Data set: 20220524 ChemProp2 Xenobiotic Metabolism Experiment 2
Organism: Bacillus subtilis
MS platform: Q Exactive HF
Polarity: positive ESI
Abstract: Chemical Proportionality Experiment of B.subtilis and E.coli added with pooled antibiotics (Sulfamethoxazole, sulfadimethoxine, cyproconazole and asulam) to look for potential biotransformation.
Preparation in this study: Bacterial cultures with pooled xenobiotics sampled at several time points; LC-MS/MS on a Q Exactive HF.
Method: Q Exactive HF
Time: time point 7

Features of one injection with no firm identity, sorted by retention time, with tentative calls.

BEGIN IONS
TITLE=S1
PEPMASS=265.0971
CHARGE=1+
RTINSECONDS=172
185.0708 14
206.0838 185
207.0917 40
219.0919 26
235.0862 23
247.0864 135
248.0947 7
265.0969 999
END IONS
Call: [M+H]+ of C16H12N2O2, probably Perlolyrine, OCc1ccc(-c2nccc3c2[nH]c2ccccc23)o1.
Candidates for C16H12N2O2 [M+H]+, with the chance of each: 74% Perlolyrine, OCc1ccc(-c2nccc3c2[nH]c2ccccc23)o1; 26% not listed
Peaks: 185.0708 C11H9N2O+ (C5H4O lost); 206.0838 C14H10N2+•; 207.0917 C14H11N2+ (C2H2O2 lost); 219.0919 C15H11N2+ (CH2O2 lost); 235.0862 C15H11N2O+ (CH2O lost); 247.0864 C16H11N2O+ (H2O lost); 265.0969 C16H13N2O2+ precursor

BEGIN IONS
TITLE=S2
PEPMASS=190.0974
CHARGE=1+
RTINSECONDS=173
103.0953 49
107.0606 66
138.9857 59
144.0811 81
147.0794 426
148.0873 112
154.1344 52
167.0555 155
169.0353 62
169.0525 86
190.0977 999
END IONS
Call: C10H12N3O+; most likely C10H11N3O as [M+H]+. No structure assigned.
Peaks: 107.0606 C6H7N2+ (C4H5NO lost); 147.0794 C8H9N3+•; 148.0873 C8H10N3+ (C2H2O lost); 190.0977 C10H12N3O+ precursor

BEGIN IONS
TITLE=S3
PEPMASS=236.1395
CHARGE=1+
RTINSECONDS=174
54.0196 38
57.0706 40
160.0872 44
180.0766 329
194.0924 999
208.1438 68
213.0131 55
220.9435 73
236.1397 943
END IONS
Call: Tentative composition C12H18N3O2+.
Peaks: 57.0706 C4H9+; 160.0872 C9H10N3+ (C3H8O2 lost); 180.0766 C8H10N3O2+ (C4H8 lost); 194.0924 C9H12N3O2+ (C3H6 lost); 208.1438 C11H18N3O+ (CO lost); 236.1397 C12H18N3O2+ precursor

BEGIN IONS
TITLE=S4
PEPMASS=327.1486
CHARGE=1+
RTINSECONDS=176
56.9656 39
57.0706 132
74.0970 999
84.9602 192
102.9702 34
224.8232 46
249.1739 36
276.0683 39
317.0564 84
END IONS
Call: Small ions: 74.0970 C4H12N+. Tentative formulas, best first: C22H19N2O+, score 0.19. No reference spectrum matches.

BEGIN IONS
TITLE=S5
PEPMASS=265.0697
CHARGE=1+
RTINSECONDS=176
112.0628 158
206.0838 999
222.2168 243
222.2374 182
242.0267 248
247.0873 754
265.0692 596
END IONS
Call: Ion formula C12H10N4NaO2+; adduct and structure open. This ion alone may not settle the call.

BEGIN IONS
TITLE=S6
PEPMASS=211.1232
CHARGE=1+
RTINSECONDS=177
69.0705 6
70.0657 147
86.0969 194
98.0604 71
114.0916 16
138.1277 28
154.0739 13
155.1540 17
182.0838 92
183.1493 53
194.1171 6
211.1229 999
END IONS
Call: C14H15N2+; most likely C14H14N2 as [M+H]+. No structure assigned.

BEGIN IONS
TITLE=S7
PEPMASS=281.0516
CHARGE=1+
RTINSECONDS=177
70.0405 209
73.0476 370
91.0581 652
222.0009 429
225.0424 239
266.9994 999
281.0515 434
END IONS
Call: Reads as siloxane background ion.

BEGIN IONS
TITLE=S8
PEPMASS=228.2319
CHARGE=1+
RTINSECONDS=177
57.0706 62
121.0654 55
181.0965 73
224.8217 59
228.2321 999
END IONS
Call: Tentative composition C14H30NO+.

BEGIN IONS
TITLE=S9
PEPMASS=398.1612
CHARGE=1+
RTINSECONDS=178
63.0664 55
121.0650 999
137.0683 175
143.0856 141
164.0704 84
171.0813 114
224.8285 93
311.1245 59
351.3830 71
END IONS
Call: Small ions: 143.0856 C11H11+, 121.0650 C8H9O+. No formula scored well. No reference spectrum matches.

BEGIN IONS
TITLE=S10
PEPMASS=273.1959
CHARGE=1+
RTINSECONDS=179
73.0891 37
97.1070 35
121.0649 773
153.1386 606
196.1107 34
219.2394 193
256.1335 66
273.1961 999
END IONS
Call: Tentative composition C17H25N2O+.
Peaks: 121.0649 C8H9O+; 153.1386 C9H17N2+; 273.1961 C17H25N2O+ precursor

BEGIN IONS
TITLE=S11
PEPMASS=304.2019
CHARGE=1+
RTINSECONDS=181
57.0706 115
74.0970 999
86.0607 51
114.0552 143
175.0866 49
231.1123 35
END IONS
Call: Tentative formulas, best first: C17H26N3O2+, score 0.87. Top candidate: [M+H]+ of C17H25N3O2. If C17H26N3O2+: fragment formulas: 175.0866 C10H11N2O+, 114.0552 C5H8NO2+, 86.0607 C4H8NO+, 74.0970 C4H12N+, 57.0706 C4H9+. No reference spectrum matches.

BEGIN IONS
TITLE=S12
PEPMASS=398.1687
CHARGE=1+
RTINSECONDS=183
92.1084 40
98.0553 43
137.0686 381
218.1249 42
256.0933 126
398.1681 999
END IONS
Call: Tentative composition C19H25N3NaO5+. This scan alone may not settle the call.
Peaks: 137.0686 C5H10N2NaO+; 256.0933 C10H14N3O5+; 398.1681 C19H25N3NaO5+ precursor

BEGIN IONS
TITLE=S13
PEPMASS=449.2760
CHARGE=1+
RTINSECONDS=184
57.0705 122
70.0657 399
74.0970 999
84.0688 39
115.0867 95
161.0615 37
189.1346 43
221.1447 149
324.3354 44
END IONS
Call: Small ions: 115.0867 C5H11N2O+, 74.0970 C4H12N+, 70.0657 C4H8N+, 57.0705 C4H9+. No formula scored well. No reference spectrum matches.

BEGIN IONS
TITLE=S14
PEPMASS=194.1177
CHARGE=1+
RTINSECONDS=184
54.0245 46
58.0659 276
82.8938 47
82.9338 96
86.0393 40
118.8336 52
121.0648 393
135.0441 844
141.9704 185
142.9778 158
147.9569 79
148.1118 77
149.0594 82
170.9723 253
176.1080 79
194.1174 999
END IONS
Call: C11H16NO2+; most likely C11H15NO2 as [M+H]+. No structure assigned. This scan alone may not settle the call.
Candidates for C11H15NO2 [M+H]+, with the chance of each: 32% 2-phenyl-2-(propylamino)acetic acid, CCCNC(C(=O)O)c1ccccc1; 68% not listed
Peaks: 58.0659 C3H8N+; 121.0648 C8H9O+ (C3H7NO lost); 135.0441 C8H7O2+ (C3H9N lost); 148.1118 C10H14N+ (CH2O2 lost); 149.0594 C9H9O2+ (C2H7N lost); 176.1080 C11H14NO+ (H2O lost); 194.1174 C11H16NO2+ precursor

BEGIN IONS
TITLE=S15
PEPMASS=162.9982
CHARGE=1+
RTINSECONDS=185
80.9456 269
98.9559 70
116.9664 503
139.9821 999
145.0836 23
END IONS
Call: Reads as inorganic or metal-containing ion.

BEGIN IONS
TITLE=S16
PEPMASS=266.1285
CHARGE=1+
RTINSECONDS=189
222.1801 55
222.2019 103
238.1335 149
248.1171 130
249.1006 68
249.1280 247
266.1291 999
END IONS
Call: Ion formula C16H16N3O+; adduct and structure open. This scan alone may not settle the call.

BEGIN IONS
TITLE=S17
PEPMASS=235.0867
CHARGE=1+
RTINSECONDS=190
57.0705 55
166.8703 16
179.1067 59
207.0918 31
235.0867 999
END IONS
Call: Ion formula C15H11N2O+; adduct and structure open. This scan alone may not settle the call.

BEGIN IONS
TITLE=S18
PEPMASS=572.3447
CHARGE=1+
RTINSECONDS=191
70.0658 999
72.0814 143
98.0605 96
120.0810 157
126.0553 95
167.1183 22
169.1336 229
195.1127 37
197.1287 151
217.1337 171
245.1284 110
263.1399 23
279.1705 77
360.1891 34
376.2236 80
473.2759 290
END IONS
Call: Tentatively CC(C)CC(NC(=O)C(Cc1ccccc1)NC(=O)C1CCCN1C(=O)C1CCCN1C(=O)C(N)C(C)C)C(=O)O or a related isomer (C30H45N5O6, [M+H]+). Likely class: Polypeptides.
Candidates for C30H45N5O6 [M+H]+, with the chance of each: 61% CC(C)CC(NC(=O)C(Cc1ccccc1)NC(=O)C1CCCN1C(=O)C1CCCN1C(=O)C(N)C(C)C)C(=O)O; 39% not listed
Peaks: 70.0658 C4H8N+; 72.0814 C4H10N+; 98.0605 C5H8NO+; 120.0810 C8H10N+; 126.0553 C6H8NO2+; 169.1336 C9H17N2O+; 197.1287 C10H17N2O2+; 217.1337 C13H17N2O+; 245.1284 C14H17N2O2+; 279.1705 C15H23N2O3+; 376.2236 C20H30N3O4+; 473.2759 C25H37N4O5+ (C5H9NO lost)

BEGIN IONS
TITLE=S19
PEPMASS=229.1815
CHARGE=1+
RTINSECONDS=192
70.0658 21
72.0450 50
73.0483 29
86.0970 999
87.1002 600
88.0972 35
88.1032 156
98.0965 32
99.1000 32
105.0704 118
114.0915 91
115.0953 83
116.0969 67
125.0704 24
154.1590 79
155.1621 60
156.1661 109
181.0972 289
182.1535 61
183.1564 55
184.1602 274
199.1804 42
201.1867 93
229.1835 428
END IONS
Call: Tentative composition C12H23N2O2+. What was isolated is the M+2 isotope of that ion.
